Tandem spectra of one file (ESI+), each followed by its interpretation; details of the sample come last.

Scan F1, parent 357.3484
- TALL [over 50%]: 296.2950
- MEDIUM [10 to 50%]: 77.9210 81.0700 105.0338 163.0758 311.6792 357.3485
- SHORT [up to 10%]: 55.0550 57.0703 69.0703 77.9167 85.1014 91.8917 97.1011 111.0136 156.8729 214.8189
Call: Ion C21H45N2O2+, likely [M+H]+ of C21H44N2O2; structure open. Confidence 0.82. Elutes at 5.4 min.
Ranked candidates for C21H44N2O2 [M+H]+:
- 3-(hexadecanoylamino)-N,N-dimethylpropan-1-amine oxide, CCCCCCCCCCCCCCCC(=O)NCCC[N+](C)(C)[O-] 49%
- something else 51%
Fragment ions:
- 55.0550 = C4H7+
- 57.0703 = C4H9+
- 69.0703 = C5H9+
- 81.0700 = C6H9+
- 85.1014 = C6H13+
- 97.1011 = C7H13+
- 296.2950 = C19H38NO+ loss of C2H7NO
- 357.3485 = precursor

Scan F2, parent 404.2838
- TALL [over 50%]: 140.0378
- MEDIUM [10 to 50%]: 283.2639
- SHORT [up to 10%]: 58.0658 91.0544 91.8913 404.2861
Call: [M+H]+ of C21H41NO4S; probably 2-[methyl-[(Z)-octadec-9-enoyl]amino]ethanesulfonic acid, CCCCCCCCC=CCCCCCCCC(=O)N(C)CCS(=O)(=O)O or a near isomer. Confidence 0.70. Elutes at 5.6 min.
Ranked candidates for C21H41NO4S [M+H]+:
- 2-[methyl-[(Z)-octadec-9-enoyl]amino]ethanesulfonic acid, CCCCCCCCC=CCCCCCCCC(=O)N(C)CCS(=O)(=O)O 70%
- something else 30%
Fragment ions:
- 58.0658 = C3H8N+
- 91.0544 = C7H7+
- 140.0378 = C3H10NO3S+
- 283.2639 = C18H35O2+
- 404.2861 = precursor

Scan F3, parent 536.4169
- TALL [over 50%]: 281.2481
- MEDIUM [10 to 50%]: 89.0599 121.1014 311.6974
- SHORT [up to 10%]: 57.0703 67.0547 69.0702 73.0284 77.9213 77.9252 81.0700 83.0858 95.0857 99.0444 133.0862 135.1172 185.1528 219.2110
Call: Ion C28H58NO8+, likely [M+NH4]+ of C28H54O8; structure open. Confidence 0.77. Elutes at 6.4 min.
Ranked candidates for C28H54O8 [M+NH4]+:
- CCCCCCC=CCCCCCCCC(=O)OCCOCCOCCOCCOCCOCCO (in silico) 20%
- something else 80%
Fragment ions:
- 57.0703 = C4H9+
- 67.0547 = C5H7+
- 69.0702 = C5H9+
- 73.0284 = C3H5O2+
- 81.0700 = C6H9+
- 83.0858 = C6H11+
- 95.0857 = C7H11+
- 99.0444 = C5H7O2+
- 121.1014 = C9H13+
- 135.1172 = C10H15+
- 219.2110 = C16H27+
- 281.2481 = C18H33O2+

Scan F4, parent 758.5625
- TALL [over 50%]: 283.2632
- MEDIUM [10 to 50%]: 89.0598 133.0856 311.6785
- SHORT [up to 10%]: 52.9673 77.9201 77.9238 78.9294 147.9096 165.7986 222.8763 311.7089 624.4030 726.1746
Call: Tentatively CCCCCCCCCCCCCCCC(=O)OCCOCCOCCOCCOCCOCCOCCOCCOCCOCCOCCO or a related isomer (C38H76O13, [M+NH4]+). A better scan would help confirm this. Confidence 0.67. Elutes at 6.6 min.
Ranked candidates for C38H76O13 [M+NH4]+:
- CCCCCCCCCCCCCCCC(=O)OCCOCCOCCOCCOCCOCCOCCOCCOCCOCCOCCO 67%
- something else 33%
Fragment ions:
- 89.0598 = C4H9O2+
- 133.0856 = C6H13O3+
- 283.2632 = C18H35O2+

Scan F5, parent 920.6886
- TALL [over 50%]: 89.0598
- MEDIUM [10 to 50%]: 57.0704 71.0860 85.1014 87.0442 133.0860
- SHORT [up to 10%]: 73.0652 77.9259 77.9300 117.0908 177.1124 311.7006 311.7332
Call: [M+NH4]+ of C46H94O16; probably CCCCCCCCCCCCCCCCOCCOCCOCCOCCOCCOCCOCCOCCOCCOCCOCCOCCOCCOCCOCCO or a near isomer. Confidence 0.71. Elutes at 6.8 min.
Ranked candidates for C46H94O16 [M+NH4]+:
- CCCCCCCCCCCCCCCCOCCOCCOCCOCCOCCOCCOCCOCCOCCOCCOCCOCCOCCOCCOCCO 71%
- something else 29%
Fragment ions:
- 57.0704 = C4H9+
- 71.0860 = C5H11+
- 73.0652 = C4H9O+
- 85.1014 = C6H13+
- 87.0442 = C4H7O2+
- 89.0598 = C4H9O2+
- 117.0908 = C6H13O2+
- 133.0860 = C6H13O3+
- 177.1124 = C8H17O4+

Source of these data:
Organism: Homo sapiens
Instrument: Q Exactive
Material: skin swab
Title: Pharm vs Control Skin study
